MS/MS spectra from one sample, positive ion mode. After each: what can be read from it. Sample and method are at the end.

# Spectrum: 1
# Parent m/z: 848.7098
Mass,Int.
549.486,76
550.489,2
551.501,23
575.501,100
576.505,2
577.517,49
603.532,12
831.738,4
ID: No formula scored well. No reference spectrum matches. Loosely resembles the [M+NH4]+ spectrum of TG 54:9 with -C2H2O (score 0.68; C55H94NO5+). Retention 805 s.

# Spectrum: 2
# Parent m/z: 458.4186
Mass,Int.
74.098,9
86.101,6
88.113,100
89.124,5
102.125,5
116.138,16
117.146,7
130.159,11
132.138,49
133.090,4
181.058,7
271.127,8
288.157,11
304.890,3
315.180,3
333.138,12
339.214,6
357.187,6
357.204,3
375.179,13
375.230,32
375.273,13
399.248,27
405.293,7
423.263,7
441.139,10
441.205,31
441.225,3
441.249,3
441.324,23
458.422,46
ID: Fragments with one fitting formula: 132.138 C7H18NO+, 130.159 C8H20N+, 88.113 C5H14N+. No formula scored well. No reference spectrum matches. Retention 822 s.

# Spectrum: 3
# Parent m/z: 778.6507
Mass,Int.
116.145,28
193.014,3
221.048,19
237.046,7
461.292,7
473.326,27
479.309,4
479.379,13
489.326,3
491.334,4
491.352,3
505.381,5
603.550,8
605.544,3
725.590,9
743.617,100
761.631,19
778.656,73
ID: Neutral losses: NH3 to 761.631, H2O + NH3 to 743.617. Fragments with one fitting formula: 116.145 C7H18N+. No formula scored well. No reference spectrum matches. Retention 824 s.

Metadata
Source: Homo sapiens
Material: white adipose tissue
Time: 7 days
Method: positive ion mode
Dose: 1 uM
Project: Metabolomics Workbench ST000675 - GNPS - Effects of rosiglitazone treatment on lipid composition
